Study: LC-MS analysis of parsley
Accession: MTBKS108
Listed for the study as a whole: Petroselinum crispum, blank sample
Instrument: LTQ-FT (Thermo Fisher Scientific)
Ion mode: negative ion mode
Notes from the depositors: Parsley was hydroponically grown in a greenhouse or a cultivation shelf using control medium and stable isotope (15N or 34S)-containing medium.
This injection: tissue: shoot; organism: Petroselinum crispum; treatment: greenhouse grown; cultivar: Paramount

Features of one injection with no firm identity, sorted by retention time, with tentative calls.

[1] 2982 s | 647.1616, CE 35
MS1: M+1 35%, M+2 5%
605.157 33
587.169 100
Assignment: Composition C30H31O16-; not identified further. This scan alone may not settle the call. Some main peaks are unassigned, so the spectrum may be mixed.

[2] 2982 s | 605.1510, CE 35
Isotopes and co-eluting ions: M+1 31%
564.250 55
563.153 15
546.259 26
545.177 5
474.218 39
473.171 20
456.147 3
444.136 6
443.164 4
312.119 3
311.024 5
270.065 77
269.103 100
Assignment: Composition C28H29O15-; not identified further. This scan alone may not settle the call. Some main peaks are unassigned, so the spectrum may be mixed.

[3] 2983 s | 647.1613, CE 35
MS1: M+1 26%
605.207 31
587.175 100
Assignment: Composition C30H31O16-; not identified further. This scan alone may not settle the call. (p = 0.94)

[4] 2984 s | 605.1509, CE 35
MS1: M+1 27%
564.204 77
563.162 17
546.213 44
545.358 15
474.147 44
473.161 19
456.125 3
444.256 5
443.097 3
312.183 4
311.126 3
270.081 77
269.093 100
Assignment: Ion formula probably C28H29O15-. This scan alone may not settle the call. Some main peaks are unassigned, so the spectrum may be mixed.

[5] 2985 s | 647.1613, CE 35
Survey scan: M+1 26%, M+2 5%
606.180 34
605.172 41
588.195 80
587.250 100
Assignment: Composition C30H31O16-; not identified further. This scan alone may not settle the call. Some main peaks are unassigned, so the spectrum may be mixed.

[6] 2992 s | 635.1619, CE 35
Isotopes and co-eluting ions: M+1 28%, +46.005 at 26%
593.195 27
575.164 31
573.316 2
533.262 8
491.322 11
473.070 6
341.163 4
299.072 100 C20H11O3-
284.033 21 C15H8O6-•
Assignment: Ion formula probably C29H31O16-. (p = 0.65).
Structure candidates for C29H32O16 [M-H]-, most likely first: 10% Multiflorin A, CC(=O)OCC1OC(OC2C(C)OC(Oc3c(-c4ccc(O)cc4)oc4cc(O)cc(O)c4c3=O)C(O)C2O)C(O)C(O)C1O | 4% CC(=O)OCC1OC(OC2C(O)C(C)OC(Oc3c(-c4ccc(O)cc4)oc4cc(O)cc(O)c4c3=O)C2O)C(O)C(O)C1O | 86% something else

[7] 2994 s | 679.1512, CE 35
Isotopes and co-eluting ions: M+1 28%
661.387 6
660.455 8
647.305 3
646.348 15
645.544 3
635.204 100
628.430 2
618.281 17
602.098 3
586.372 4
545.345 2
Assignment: Ion formula probably C30H31O18-. This scan alone may not settle the call. Some main peaks are unassigned, so the spectrum may be mixed.

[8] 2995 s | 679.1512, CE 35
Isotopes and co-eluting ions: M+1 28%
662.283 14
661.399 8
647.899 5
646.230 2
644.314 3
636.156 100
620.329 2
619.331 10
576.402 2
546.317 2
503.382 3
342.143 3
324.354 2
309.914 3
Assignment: Ion formula probably C30H31O18-. This scan alone may not settle the call. Some main peaks are unassigned, so the spectrum may be mixed.
